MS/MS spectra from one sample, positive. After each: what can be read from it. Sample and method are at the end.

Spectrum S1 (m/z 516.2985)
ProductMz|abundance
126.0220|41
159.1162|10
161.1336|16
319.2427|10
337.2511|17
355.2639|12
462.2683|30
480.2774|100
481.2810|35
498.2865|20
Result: Tentatively taurohyocholic acid, CC(CCC(=O)NCCS(=O)(=O)O)C1CCC2C3C(O)C(O)C4CC(O)CCC4(C)C3CCC12C (C26H45NO7S, [M+H]+). Likely class: Steroids and steroid derivatives. (p = 0.55). Retention time: 4.4 min.
Ranked candidates for C26H45NO7S [M+H]+: taurohyocholic acid, CC(CCC(=O)NCCS(=O)(=O)O)C1CCC2C3C(O)C(O)C4CC(O)CCC4(C)C3CCC12C: 55%; CC(CCC(=O)NCCS(=O)(=O)O)C1CCC2C3CC(O)C4CC(O)CCC4(C)C3CC(O)C12C: 7%; CC(CCC(=O)NCCS(=O)(=O)O)C1CCC2C3(O)CCC4CC(O)CCC4(C)C3CC(O)C12C: 5%; not listed: 33%
Peak assignments: m/z 498.2865 C26H44NO6S+ (loss of H2O); m/z 480.2774 C26H42NO5S+ (loss of 2 H2O); m/z 462.2683 C26H40NO4S+ (loss of 3 H2O); m/z 355.2639 C24H35O2+; m/z 337.2511 C24H33O+; m/z 319.2427 C24H31+; m/z 161.1336 C12H17+; m/z 159.1162 C12H15+; m/z 126.0220 C2H8NO3S+

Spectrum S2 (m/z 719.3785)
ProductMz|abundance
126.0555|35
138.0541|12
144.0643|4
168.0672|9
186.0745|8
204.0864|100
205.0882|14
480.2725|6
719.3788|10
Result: Best ion formula, uncertain: C34H59N2O12S+. (p = 0.50). Retention time: 4.4 min.
Peak assignments: m/z 719.3788 C34H59N2O12S+ precursor; m/z 204.0864 C8H14NO5+; m/z 138.0541 C7H8NO2+; m/z 126.0555 C6H8NO2+

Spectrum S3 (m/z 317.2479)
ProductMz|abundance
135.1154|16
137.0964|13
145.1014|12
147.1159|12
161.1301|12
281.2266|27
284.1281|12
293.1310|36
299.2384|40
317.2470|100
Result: Ion formula C21H33O2+; adduct and structure open. Retention time: 4.7 min.

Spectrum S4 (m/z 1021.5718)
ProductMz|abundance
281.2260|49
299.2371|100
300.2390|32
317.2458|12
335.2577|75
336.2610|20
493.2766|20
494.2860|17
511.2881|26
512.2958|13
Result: Ion C54H85O18+, likely [2M+H]+ of C27H42O9; structure open. This ion alone may not settle the call. (p = 0.82). Retention time: 4.7 min.
Peak assignments: m/z 494.2860 C27H42O8+•; m/z 335.2577 C21H35O3+; m/z 317.2458 C21H33O2+; m/z 299.2371 C21H31O+; m/z 281.2260 C21H29+

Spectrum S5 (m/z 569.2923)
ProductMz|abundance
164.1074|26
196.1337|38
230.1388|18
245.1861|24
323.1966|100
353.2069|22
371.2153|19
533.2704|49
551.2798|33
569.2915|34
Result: Formula candidates: C28H45N2O8S+ (score 0.08, explains 100%). Neutral losses: H2O to 551.2798, 2 H2O to 533.2704, C12H20O10 to 245.1861. Retention time: 3.0 min.

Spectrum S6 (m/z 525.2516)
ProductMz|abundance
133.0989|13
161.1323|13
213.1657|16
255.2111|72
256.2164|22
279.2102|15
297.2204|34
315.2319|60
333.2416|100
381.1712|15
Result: Small ions: 161.1323 C12H17+. Retention time: 4.7 min.

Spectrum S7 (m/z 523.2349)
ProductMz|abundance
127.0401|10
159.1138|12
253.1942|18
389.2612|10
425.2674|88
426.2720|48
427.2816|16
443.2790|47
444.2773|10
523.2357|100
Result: Neutral losses: SO3 to 443.2790. Retention time: 4.6 min.

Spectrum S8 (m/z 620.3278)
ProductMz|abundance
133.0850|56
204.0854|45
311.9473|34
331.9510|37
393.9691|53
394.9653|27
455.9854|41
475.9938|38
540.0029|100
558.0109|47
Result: Best ion formula, uncertain: C29H50NO13+. Much of the strong signal is not assigned to this ion. Retention time: 4.8 min.

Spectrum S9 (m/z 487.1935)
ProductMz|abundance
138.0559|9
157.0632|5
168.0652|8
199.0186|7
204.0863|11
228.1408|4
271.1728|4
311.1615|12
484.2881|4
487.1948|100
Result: Ion formula C24H32NaO9+; adduct and structure open. This ion alone may not settle the call. Retention time: 4.0 min.

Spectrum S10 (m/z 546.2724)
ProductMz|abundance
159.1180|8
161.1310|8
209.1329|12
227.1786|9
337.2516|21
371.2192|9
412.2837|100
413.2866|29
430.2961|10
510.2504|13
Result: Tentatively CC(CCC(=O)NCC(=O)O)C1CCC2C3C(O)CC4CC(OS(=O)(=O)O)CCC4(C)C3CC(O)C12C (C26H43NO9S, [M+H]+). Likely class: Steroids and steroid derivatives. (p = 0.63). Retention time: 4.3 min.
Ranked candidates for C26H43NO9S [M+H]+: CC(CCC(=O)NCC(=O)O)C1CCC2C3C(O)CC4CC(OS(=O)(=O)O)CCC4(C)C3CC(O)C12C: 63%; CC(CCC(=O)NCC(=O)O)C1CCC2C3C(OS(=O)(=O)O)CC4CC(O)CCC4(C)C3CC(O)C12C: 7%; not listed: 30%
Peak assignments: m/z 510.2504 C26H40NO7S+ (loss of 2 H2O); m/z 430.2961 C23H44NO4S+; m/z 412.2837 C23H40O6+•; m/z 371.2192 C23H31O4+; m/z 337.2516 C24H33O+; m/z 227.1786 C17H23+; m/z 209.1329 C16H17+; m/z 159.1180 C12H15+

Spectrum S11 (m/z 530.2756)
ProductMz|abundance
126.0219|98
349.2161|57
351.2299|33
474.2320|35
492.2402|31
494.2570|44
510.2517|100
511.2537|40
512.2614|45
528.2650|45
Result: Neutral losses: 2 H2O to 494.2570. Retention time: 4.0 min.

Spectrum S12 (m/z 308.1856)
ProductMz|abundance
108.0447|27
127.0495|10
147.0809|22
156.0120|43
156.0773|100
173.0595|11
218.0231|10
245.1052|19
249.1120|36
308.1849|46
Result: Best ion formula, uncertain: C17H26NO4+. (p = 0.61). Retention time: 4.3 min.
Peak assignments: m/z 308.1849 C17H26NO4+ precursor; m/z 249.1120 C14H17O4+ (loss of C3H9N); m/z 147.0809 C10H11O+; m/z 108.0447 C6H6NO+

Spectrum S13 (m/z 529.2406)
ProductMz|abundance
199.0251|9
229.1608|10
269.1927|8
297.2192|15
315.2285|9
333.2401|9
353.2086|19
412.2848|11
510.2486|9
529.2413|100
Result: Best ion formula, uncertain: C27H38NaO9+. (p = 0.80). Retention time: 4.5 min.
Peak assignments: m/z 529.2413 C27H38NaO9+ precursor; m/z 353.2086 C21H30NaO3+; m/z 315.2285 C19H32NaO2+; m/z 297.2192 C19H30NaO+; m/z 199.0251 C8H7O6+

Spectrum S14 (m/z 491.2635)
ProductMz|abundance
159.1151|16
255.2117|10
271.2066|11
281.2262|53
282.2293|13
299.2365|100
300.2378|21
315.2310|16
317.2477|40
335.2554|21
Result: Neutral losses: C6H8O6 to 315.2310. Retention time: 4.7 min.

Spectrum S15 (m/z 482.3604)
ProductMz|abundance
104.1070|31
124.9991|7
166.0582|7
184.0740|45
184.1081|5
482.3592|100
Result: Likely the lipid LPC O-16:0 (C24H52NO6P, [M+H]+). (p = 0.88). Retention time: 7.2 min.
Peak assignments: m/z 482.3592 C24H53NO6P+ precursor; m/z 184.0740 C5H15NO4P+; m/z 124.9991 C2H6O4P+; m/z 104.1070 C5H14NO+

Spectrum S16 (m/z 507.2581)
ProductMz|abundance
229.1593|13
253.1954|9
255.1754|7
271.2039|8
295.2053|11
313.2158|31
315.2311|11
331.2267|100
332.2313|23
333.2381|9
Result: Ion C27H39O9+, likely [M+H]+ of C27H38O9; structure open. (p = 0.89). Retention time: 4.5 min.
Ranked candidates for C27H38O9 [M+H]+: 11-Hydroxyprogesterone 11-glucuronide, CC(=O)C1CCC2C3CCC4=CC(=O)CCC4(C)C3C(OC3OC(C(=O)O)C(O)C(O)C3O)CC12C: 47%; CC(=O)C1(OC2OC(C(=O)O)C(O)C(O)C2O)CCC2C3CCC4=CC(=O)CCC4(C)C3CCC21C (in silico): 3%; not listed: 50%
Peak assignments: m/z 331.2267 C21H31O3+; m/z 315.2311 C21H31O2+; m/z 313.2158 C21H29O2+; m/z 295.2053 C21H27O+; m/z 271.2039 C19H27O+; m/z 255.1754 C18H23O+; m/z 253.1954 C19H25+; m/z 229.1593 C16H21O+

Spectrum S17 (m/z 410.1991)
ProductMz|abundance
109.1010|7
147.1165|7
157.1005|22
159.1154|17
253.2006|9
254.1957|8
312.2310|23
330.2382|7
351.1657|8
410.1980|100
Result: Best ion formula, uncertain: C21H32NO5S+. (p = 0.54). Retention time: 3.9 min.
Peak assignments: m/z 410.1980 C21H32NO5S+ precursor; m/z 312.2310 C21H30NO+ (loss of H2O4S); m/z 254.1957 C15H28NS+; m/z 253.2006 C16H29S+; m/z 157.1005 C12H13+; m/z 147.1165 C11H15+; m/z 109.1010 C8H13+

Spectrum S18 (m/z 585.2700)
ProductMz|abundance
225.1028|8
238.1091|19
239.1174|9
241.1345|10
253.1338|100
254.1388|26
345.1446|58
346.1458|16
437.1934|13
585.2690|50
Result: Ion C33H37N4O6+, likely [M+H]+ of C33H36N4O6; structure open. (p = 0.89). Retention time: 5.8 min.
Ranked candidates for C33H36N4O6 [M+H]+: C=CC1=C(C)C(=Cc2[nH]c(Cc3[nH]c(C=C4NC(=O)C(C)=C4CCC(=O)O)c(CCC(=O)O)c3C)c(C)c2C=C)NC1=O: 14%; C=CC1=C(C)C(=O)NC1=Cc1[nH]c(Cc2[nH]c(C=C3NC(=O)C(C)=C3CCC(=O)O)c(CCC(=O)O)c2C)c(C=C)c1C: 7%; C=C=c1c(C)c(O)[nH]c1=Cc1[nH]c(Cc2[nH]c(C=c3[nH]c(O)c(C)c3=CCC(=O)O)c(CCC(=O)O)c2C)c(C)c1C=C: 4%; not listed: 75%
Peak assignments: m/z 437.1934 C26H29O6+; m/z 345.1446 C18H21N2O5+; m/z 253.1338 C16H17N2O+; m/z 241.1345 C15H17N2O+; m/z 239.1174 C15H15N2O+; m/z 238.1091 C12H16NO4+; m/z 225.1028 C14H13N2O+

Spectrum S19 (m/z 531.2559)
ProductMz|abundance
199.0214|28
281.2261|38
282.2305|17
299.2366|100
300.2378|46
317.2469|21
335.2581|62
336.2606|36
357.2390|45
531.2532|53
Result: Unassigned. Retention time: 4.7 min.

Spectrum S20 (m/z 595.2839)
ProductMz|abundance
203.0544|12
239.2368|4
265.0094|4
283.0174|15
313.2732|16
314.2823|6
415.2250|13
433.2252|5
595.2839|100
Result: Likely the lipid LPI 16:0 (C25H49O12P, [M+Na]+). (p = 0.81). Retention time: 6.4 min.
Peak assignments: m/z 595.2839 C25H49NaO12P+ precursor; m/z 415.2250 C19H37NaO6P+; m/z 313.2732 C19H37O3+; m/z 239.2368 C16H31O+; m/z 203.0544 C8H11O6+

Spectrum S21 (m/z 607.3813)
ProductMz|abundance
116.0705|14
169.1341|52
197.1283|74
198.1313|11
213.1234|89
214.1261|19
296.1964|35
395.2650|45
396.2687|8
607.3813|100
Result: [M+H]+ of C30H50N6O7; a weak lead is CC(C)C(NC(=O)C1CCCN1)C(=O)NC(C(=O)NC(C(=O)N1CCCC1C(=O)N1CCCC1C(=O)O)C(C)C)C(C)C or something close to it. (p = 0.63). Retention time: 3.5 min.
Ranked candidates for C30H50N6O7 [M+H]+: CC(C)C(NC(=O)C1CCCN1)C(=O)NC(C(=O)NC(C(=O)N1CCCC1C(=O)N1CCCC1C(=O)O)C(C)C)C(C)C: 63%; CC(C)C(N)C(=O)N1CCCC1C(=O)NC(C(=O)NC(C(=O)N1CCCC1C(=O)N1CCCC1C(=O)O)C(C)C)C(C)C (in silico): 4%; not listed: 33%
Peak assignments: m/z 607.3813 C30H51N6O7+ precursor; m/z 395.2650 C20H35N4O4+; m/z 296.1964 C15H26N3O3+; m/z 213.1234 C10H17N2O3+; m/z 197.1283 C10H17N2O2+; m/z 169.1341 C9H17N2O+; m/z 116.0705 C5H10NO2+

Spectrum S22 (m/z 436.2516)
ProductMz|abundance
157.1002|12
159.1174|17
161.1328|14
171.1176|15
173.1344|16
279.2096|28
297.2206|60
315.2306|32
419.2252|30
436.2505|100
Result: Tentatively CC(=O)C1C(SCC(N)C(=O)O)CC2C3CC=C4CC(O)CCC4(C)C3CCC21C (C24H37NO4S, [M+H]+). (p = 0.53). Retention time: 4.7 min.
Ranked candidates for C24H37NO4S [M+H]+: CC(=O)C1C(SCC(N)C(=O)O)CC2C3CC=C4CC(O)CCC4(C)C3CCC21C: 53%; not listed: 47%
Peak assignments: m/z 436.2505 C24H38NO4S+ precursor; m/z 419.2252 C24H35O4S+ (loss of NH3); m/z 315.2306 C21H31O2+; m/z 297.2206 C21H29O+; m/z 279.2096 C21H27+; m/z 171.1176 C13H15+; m/z 161.1328 C12H17+; m/z 159.1174 C12H15+; m/z 157.1002 C12H13+

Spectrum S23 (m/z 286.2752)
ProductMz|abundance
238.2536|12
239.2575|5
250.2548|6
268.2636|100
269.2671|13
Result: [M+H]+ of C17H35NO2; a weak lead is 1-aminoheptadec-3-ene-1,2-diol, CCCCCCCCCCCCCC=CC(O)C(N)O or something close to it. (p = 0.51). Retention time: 5.7 min.
Peak assignments: m/z 268.2636 C17H34NO+ (loss of H2O); m/z 250.2548 C17H32N+ (loss of 2 H2O); m/z 238.2536 C16H32N+ (loss of CH4O2)

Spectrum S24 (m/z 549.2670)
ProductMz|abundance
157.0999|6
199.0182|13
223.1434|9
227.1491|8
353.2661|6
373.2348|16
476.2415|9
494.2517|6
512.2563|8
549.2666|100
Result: Best ion formula, uncertain: C27H42NaO10+. (p = 0.72). Retention time: 3.8 min.
Peak assignments: m/z 549.2666 C27H42NaO10+ precursor; m/z 373.2348 C21H34NaO4+; m/z 353.2661 C19H38NaO4+

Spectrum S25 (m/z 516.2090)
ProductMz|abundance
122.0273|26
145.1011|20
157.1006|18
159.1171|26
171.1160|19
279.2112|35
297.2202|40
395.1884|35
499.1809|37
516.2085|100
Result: Best ion formula, uncertain: C24H38NO7S2+. (p = 0.71). Retention time: 4.0 min.
Ranked candidates for C24H37NO7S2 [M+H]+: CC(=O)C1C(SCC(N)C(=O)O)CC2C3CC=C4CC(OS(=O)(=O)O)CCC4(C)C3CCC21C (in silico): 15%; not listed: 85%
Peak assignments: m/z 516.2085 C24H38NO7S2+ precursor; m/z 499.1809 C24H35O7S2+ (loss of NH3); m/z 395.1884 C21H31O5S+; m/z 297.2202 C21H29O+; m/z 279.2112 C21H27+; m/z 171.1160 C13H15+; m/z 159.1171 C12H15+; m/z 157.1006 C12H13+; m/z 145.1011 C11H13+; m/z 122.0273 C3H8NO2S+

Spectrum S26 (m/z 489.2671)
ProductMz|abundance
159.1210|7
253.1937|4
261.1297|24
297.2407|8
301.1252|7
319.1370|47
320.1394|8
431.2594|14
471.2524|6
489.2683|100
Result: Ion C22H42NaO10+, likely [M+Na]+ of C22H42O10; structure open. (p = 0.75). Retention time: 5.1 min.
Peak assignments: m/z 489.2683 C22H42NaO10+ precursor; m/z 431.2594 C20H40NaO8+ (loss of C2H2O2); m/z 301.1252 C12H22NaO7+; m/z 261.1297 C10H22NaO6+

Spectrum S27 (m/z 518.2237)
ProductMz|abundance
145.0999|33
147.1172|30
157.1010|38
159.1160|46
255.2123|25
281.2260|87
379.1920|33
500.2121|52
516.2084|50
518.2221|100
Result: Best ion formula, uncertain: C24H40NO7S2+. (p = 0.50). Retention time: 4.0 min.
Peak assignments: m/z 518.2221 C24H40NO7S2+ precursor; m/z 500.2121 C24H38NO6S2+ (loss of H2O); m/z 379.1920 C21H31O4S+; m/z 281.2260 C21H29+; m/z 255.2123 C19H27+; m/z 159.1160 C12H15+; m/z 157.1010 C12H13+; m/z 147.1172 C11H15+

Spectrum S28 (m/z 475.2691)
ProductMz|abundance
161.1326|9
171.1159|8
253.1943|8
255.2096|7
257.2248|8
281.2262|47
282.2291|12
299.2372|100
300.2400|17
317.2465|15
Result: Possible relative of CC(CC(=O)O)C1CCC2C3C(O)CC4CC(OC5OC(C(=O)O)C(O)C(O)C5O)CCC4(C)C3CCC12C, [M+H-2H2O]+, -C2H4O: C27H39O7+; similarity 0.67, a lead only. Neutral losses: C6H8O6 to 299.2372. Small ions: 161.1326 C12H17+. Retention time: 4.7 min.

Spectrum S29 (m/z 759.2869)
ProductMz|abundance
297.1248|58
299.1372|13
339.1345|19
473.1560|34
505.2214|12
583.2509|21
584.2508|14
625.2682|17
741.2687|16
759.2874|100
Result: Best ion formula, uncertain: C39H43N4O12+. (p = 0.78). Retention time: 4.8 min.
Peak assignments: m/z 759.2874 C39H43N4O12+ precursor; m/z 473.1560 C23H25N2O9+; m/z 339.1345 C19H19N2O4+; m/z 297.1248 C17H17N2O3+

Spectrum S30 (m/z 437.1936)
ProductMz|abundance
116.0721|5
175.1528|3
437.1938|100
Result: Best ion formula, uncertain: C24H30NaO6+. This scan alone may not settle the call. Retention time: 5.7 min.

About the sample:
Sample origin: Homo sapiens
Acquired on: maXis
Study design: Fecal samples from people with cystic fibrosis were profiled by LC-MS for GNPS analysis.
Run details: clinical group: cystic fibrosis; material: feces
Data set: CF Fecal study
Tags: cystic fibrosis, fecal
